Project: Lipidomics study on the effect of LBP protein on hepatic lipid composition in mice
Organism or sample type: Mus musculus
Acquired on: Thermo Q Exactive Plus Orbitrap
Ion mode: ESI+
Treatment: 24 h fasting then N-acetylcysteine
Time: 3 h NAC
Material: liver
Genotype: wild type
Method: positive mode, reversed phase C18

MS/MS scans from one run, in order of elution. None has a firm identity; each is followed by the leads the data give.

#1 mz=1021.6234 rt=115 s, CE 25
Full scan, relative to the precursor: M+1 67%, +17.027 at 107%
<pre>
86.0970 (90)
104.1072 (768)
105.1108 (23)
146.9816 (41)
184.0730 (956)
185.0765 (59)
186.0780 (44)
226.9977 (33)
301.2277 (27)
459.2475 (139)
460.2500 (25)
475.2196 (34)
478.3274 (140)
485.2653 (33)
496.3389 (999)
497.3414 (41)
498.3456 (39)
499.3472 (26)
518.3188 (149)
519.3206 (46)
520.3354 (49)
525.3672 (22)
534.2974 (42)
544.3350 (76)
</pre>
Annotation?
Low-mass fragments fit 104.1072 C5H14NO+, 86.0970 C5H12N+.

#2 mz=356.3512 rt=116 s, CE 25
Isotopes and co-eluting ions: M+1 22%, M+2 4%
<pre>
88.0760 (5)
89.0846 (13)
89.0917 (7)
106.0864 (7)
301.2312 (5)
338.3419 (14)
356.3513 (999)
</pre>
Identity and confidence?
Best ion formula, uncertain: C22H46NO2+.
Candidates, with the chance of each: n-oleyldiethanolamine, CCCCCCCCC=CCCCCCCCCN(CCO)CCO as [M+H]+: 0.14; 16-cyclohexylhexadecanoic acid, O=C(O)CCCCCCCCCCCCCCCC1CCCCC1 as [M+NH4]+: 0.05; not listed: 0.81
Annotated peaks: 356.3513 = precursor; 338.3419 = C22H44NO+ loss of H2O; 106.0864 = C4H12NO2+; 88.0760 = C4H10NO+

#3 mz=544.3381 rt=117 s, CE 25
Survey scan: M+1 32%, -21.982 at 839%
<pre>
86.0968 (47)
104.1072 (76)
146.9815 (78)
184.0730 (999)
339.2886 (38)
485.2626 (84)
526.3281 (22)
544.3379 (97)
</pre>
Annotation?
Probably LPC 20:4, C28H50NO7P, as [M+H]+.
Annotated peaks: 544.3379 = precursor; 184.0730 = C5H15NO4P+; 104.1072 = C5H14NO+; 86.0968 = C5H12N+

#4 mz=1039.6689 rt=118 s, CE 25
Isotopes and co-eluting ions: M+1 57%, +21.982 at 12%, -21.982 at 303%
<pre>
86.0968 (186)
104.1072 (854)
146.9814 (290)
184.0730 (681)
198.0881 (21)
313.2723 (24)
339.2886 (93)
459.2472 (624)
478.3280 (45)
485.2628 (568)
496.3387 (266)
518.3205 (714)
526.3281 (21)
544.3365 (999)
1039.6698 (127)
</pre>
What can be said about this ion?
The ion is C52H101N2O14P2+. Class: Glycerophospholipids. Another ion of the same compound would help confirm this.
Annotated peaks: 1039.6698 = precursor; 478.3280 = C24H49NO6P+; 339.2886 = C21H39O3+; 184.0730 = C5H15NO4P+; 104.1072 = C5H14NO+; 86.0968 = C5H12N+

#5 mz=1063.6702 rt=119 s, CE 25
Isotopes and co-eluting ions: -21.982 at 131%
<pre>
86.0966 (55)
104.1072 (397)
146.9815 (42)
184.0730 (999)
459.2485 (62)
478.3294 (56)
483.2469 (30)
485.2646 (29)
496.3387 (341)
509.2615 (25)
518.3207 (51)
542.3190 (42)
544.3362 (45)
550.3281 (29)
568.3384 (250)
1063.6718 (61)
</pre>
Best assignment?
Low-mass fragments fit 104.1072 C5H14NO+, 86.0966 C5H12N+.

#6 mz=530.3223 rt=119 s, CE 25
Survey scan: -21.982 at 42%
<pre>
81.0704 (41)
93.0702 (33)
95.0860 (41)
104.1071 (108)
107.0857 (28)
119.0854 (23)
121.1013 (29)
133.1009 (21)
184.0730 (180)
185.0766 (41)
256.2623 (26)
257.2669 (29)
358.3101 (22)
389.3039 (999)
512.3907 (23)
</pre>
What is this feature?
The ion is C27H49NO7P+.

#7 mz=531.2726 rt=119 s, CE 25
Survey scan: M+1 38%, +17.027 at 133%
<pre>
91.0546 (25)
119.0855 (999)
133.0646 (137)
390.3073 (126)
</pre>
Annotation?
Low-mass fragments fit 119.0855 C9H11+. Formula candidates: C25H43N2O8S+ 0.33; C26H44O9P+ 0.12.

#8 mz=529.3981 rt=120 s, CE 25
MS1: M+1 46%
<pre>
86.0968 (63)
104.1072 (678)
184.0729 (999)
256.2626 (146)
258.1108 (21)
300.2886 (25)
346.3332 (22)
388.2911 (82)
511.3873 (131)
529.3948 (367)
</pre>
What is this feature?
Low-mass fragments fit 104.1072 C5H14NO+, 86.0968 C5H12N+.
